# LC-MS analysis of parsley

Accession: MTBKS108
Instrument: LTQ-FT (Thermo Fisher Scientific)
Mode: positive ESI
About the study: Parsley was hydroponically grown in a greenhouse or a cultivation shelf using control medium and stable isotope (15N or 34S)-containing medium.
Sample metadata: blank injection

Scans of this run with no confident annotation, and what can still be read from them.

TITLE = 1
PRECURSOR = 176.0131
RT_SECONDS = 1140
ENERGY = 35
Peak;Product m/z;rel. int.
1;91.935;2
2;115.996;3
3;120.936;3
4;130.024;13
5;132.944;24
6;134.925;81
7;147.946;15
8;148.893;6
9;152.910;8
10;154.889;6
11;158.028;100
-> Likely inorganic or metal-containing ion. (p = 0.65) The spectrum may be mixed.

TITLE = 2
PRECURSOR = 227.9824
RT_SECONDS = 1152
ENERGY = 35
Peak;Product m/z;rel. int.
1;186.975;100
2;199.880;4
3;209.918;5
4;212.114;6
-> Likely inorganic or metal-containing ion. (p = 0.65) The spectrum may be mixed.

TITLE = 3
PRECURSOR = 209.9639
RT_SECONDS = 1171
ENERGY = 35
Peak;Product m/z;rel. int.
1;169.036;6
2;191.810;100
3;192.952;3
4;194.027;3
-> Likely inorganic or metal-containing ion. (p = 0.65) The spectrum may be mixed.

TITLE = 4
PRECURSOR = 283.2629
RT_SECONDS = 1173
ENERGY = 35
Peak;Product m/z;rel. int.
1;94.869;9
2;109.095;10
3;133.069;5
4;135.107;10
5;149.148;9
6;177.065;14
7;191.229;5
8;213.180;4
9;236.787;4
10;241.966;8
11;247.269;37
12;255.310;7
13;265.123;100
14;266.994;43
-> Ion formula probably C18H35O2+. Some main peaks are unassigned, so the spectrum may be mixed.

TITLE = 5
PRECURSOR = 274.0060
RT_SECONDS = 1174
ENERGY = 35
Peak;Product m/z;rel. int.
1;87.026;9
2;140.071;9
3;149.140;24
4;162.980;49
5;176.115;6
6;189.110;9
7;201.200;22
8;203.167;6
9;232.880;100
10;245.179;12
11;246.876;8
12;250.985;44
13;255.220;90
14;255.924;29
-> No annotation.

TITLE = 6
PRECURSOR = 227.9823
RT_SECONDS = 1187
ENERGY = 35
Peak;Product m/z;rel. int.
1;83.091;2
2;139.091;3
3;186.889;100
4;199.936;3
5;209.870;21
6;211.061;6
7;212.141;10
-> Likely inorganic or metal-containing ion. (p = 0.65)

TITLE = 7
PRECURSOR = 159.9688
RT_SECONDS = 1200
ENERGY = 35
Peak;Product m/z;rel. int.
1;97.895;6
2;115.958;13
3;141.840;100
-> Likely inorganic or metal-containing ion. (p = 0.65)

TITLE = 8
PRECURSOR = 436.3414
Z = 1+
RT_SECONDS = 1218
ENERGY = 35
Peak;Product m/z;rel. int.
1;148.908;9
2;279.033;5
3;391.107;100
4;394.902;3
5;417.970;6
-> Ion formula probably C26H46NO4+. Some main peaks are unassigned, so the spectrum may be mixed.

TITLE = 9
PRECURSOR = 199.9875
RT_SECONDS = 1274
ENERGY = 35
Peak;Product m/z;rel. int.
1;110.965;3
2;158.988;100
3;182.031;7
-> Likely inorganic or metal-containing ion. This scan alone may not settle the call. (p = 0.78)

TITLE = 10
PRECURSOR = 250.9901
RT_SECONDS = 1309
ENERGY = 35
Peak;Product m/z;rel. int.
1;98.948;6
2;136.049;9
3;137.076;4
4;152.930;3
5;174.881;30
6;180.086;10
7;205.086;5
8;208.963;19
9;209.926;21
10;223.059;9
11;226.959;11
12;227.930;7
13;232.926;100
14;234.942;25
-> Likely inorganic or metal-containing ion. (p = 0.65)

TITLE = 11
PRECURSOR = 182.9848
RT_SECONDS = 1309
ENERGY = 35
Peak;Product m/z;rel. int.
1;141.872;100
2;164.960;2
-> Likely inorganic or metal-containing ion. (p = 0.65)

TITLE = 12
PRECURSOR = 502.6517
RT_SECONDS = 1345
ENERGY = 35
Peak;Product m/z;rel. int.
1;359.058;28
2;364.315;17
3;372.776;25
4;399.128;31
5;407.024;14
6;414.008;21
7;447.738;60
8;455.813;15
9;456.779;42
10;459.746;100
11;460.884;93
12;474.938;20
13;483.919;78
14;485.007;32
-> Likely inorganic or metal-containing ion. (p = 0.65) The spectrum may be mixed.

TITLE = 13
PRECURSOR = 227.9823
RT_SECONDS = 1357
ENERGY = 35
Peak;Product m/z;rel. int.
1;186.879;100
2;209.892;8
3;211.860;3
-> Likely inorganic or metal-containing ion. (p = 0.65)

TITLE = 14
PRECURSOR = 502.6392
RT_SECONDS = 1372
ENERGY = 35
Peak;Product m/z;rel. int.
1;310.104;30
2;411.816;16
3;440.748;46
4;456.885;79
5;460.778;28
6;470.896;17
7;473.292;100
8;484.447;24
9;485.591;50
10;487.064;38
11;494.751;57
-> Likely inorganic or metal-containing ion. (p = 0.65) The spectrum may be mixed.

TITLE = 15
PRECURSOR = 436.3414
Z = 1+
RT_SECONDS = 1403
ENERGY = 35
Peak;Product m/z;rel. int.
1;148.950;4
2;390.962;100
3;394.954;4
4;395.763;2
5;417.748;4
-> Ion formula probably C26H46NO4+. Some main peaks are unassigned, so the spectrum may be mixed.

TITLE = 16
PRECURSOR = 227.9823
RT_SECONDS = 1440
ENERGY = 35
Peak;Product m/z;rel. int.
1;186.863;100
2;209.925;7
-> Likely inorganic or metal-containing ion. (p = 0.65)

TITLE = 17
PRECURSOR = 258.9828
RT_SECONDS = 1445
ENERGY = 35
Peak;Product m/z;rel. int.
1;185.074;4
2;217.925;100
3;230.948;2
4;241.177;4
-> Likely inorganic or metal-containing ion. (p = 0.65)

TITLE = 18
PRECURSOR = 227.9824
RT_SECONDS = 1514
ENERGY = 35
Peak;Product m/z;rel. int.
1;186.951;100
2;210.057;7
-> Likely inorganic or metal-containing ion. (p = 0.65) The spectrum may be mixed.

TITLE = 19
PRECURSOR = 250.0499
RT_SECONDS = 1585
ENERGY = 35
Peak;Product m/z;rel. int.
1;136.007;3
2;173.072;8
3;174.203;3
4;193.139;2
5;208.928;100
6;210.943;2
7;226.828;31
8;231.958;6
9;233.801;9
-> Likely inorganic or metal-containing ion. (p = 0.65)

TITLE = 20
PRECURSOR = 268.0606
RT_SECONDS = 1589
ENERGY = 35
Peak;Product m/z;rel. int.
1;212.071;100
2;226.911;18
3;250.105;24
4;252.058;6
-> Ranked ion formulas (unconfirmed): C15H10NO4+, score 0.57; C12H11FNO5+, score 0.08. Top candidate: [M+H]+ of C15H9NO4.

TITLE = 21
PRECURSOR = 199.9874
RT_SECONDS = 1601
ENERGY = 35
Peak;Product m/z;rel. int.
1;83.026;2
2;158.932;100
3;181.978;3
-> Likely inorganic or metal-containing ion. (p = 0.65)

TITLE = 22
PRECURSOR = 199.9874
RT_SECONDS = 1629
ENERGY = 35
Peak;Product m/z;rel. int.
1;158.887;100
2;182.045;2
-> Likely inorganic or metal-containing ion. This scan alone may not settle the call. (p = 0.78)

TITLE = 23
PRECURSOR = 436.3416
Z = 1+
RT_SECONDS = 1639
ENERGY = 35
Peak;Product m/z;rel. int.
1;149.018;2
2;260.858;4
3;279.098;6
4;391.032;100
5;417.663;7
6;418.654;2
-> Ion formula probably C26H46NO4+. Some main peaks are unassigned, so the spectrum may be mixed.

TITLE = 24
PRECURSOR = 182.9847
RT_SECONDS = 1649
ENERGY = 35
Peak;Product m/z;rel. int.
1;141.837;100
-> Likely inorganic or metal-containing ion. (p = 0.65) The spectrum may be mixed.

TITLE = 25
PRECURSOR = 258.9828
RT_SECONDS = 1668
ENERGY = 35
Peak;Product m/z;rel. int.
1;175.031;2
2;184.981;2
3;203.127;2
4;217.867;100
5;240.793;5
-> Likely inorganic or metal-containing ion. (p = 0.65)

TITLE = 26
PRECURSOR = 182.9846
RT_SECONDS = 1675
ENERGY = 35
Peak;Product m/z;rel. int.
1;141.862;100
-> Likely inorganic or metal-containing ion. (p = 0.65)

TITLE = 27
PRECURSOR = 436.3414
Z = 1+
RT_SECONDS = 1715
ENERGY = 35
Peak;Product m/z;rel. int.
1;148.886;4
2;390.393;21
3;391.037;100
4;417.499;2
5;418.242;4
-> Ion formula probably C26H46NO4+. Some main peaks are unassigned, so the spectrum may be mixed.

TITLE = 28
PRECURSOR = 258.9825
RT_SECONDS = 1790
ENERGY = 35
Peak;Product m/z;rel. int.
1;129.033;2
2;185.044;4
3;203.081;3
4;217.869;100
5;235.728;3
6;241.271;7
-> Ion formula probably C7H8BrN4O2+. Some main peaks are unassigned, so the spectrum may be mixed.

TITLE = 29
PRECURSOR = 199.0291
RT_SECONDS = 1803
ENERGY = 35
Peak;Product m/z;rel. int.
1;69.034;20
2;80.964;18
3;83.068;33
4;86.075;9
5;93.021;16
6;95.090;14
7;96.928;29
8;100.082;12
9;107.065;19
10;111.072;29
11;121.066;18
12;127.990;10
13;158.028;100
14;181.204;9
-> Low-mass fragments fit 69.034 C4H5O+.
